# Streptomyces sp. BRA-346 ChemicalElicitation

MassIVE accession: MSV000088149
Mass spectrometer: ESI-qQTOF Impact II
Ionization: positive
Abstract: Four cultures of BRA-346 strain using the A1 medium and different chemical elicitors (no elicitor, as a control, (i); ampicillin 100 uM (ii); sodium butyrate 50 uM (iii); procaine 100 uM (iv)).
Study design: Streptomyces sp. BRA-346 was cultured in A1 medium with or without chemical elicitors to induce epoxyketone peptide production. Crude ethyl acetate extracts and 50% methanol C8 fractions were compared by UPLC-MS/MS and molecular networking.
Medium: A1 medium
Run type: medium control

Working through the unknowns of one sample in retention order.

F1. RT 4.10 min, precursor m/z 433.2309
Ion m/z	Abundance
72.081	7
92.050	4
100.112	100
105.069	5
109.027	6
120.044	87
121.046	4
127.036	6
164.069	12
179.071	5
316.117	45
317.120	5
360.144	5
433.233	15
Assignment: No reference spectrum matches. Formula: undetermined. Low-mass fragments fit 100.112 C6H14N+, 72.081 C4H10N+.

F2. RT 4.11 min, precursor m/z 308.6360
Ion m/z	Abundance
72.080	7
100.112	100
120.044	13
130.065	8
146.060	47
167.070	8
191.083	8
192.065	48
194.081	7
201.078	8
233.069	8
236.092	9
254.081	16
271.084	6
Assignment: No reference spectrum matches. Formula: undetermined. Low-mass fragments fit 100.112 C6H14N+, 72.080 C4H10N+.

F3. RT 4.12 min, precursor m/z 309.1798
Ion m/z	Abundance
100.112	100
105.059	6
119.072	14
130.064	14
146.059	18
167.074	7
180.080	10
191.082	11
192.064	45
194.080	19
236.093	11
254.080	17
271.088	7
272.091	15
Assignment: Best ion formula, uncertain: C16H25N2O4+. Estimated probability 0.66.
Peaks:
  100.112 = C6H14N+
  130.064 = C9H8N+
  146.059 = C9H8NO+
  180.080 = C13H10N+
  192.064 = C10H10NO3+
  194.080 = C10H12NO3+
Structure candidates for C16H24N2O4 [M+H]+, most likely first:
  2-(diethylamino)ethyl 4-(ethoxycarbonylamino)benzoate, CCOC(=O)Nc1ccc(C(=O)OCCN(CC)CC)cc1, p=8%
  CCN(CC)CCOC(=O)c1ccc(NC(C)=O)cc1OC (in silico), p=5%
  CCN(CC)CCOC(=O)c1ccc(OC)c(NC(C)=O)c1 (in silico), p=4%
  CCN(CC)CCOC(=O)c1ccc(NC(=O)C(C)O)cc1 (in silico), p=3%
  not listed, p=80%

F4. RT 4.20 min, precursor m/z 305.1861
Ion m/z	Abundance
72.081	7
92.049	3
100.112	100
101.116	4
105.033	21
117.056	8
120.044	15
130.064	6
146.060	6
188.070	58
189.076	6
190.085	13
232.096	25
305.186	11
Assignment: Ion C17H25N2O3+, likely [M+H]+ of C17H24N2O3; structure open. Estimated probability 0.76.
Peaks:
  72.081 = C4H10N+
  100.112 = C6H14N+
  105.033 = C7H5O+
  130.064 = C9H8N+
  146.060 = C9H8NO+
  188.070 = C11H10NO2+
  190.085 = C11H12NO2+
  232.096 = C13H14NO3+ loss of C4H11N
  305.186 = C17H25N2O3+ precursor
Structure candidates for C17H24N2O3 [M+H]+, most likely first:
  2-(diethylamino)ethyl 4-(cyclopropanecarbonylamino)benzoate, CCN(CC)CCOC(=O)c1ccc(NC(=O)C2CC2)cc1, p=35%
  not listed, p=65%

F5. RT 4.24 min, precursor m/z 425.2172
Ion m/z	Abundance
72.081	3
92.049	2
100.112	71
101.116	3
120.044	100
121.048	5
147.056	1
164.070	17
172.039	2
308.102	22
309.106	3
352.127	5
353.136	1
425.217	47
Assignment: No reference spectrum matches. Tentative formulas, best first: C23H29N4O4+, score 0.10. Low-mass fragments fit 100.112 C6H14N+.

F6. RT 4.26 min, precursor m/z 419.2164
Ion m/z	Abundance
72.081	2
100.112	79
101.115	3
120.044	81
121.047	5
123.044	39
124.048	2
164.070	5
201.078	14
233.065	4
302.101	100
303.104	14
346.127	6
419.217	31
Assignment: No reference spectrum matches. Tentative formulas, best first: C22H31N2O6+, score 0.20. Low-mass fragments fit 100.112 C6H14N+.

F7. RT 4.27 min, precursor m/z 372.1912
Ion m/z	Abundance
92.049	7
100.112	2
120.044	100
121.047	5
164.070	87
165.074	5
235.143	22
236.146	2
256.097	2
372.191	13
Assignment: [M+H]+ of C20H25N3O4, probably CCN(CCOC(=O)c1ccc(N)cc1)CCOC(=O)c1ccc(N)cc1. Estimated probability 0.72.
Peaks:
  92.049 = C6H6N+ from *c1ccc(N)cc1
  164.070 = C9H10NO2+ from *CCOC(=O)c1ccc(N)cc1
  235.143 = C13H19N2O2+ from *CCN(CC)CCOC(=O)c1ccc(N)cc1
  372.191 = C20H26N3O4+ precursor
Structure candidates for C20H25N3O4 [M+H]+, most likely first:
  CCN(CCOC(=O)c1ccc(N)cc1)CCOC(=O)c1ccc(N)cc1, p=72%
  not listed, p=28%

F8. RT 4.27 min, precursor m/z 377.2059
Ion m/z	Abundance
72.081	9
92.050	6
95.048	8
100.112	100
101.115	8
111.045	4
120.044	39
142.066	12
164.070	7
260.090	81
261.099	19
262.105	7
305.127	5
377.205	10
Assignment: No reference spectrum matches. Formula: undetermined. Low-mass fragments fit 100.112 C6H14N+, 92.050 C6H6N+, 72.081 C4H10N+.
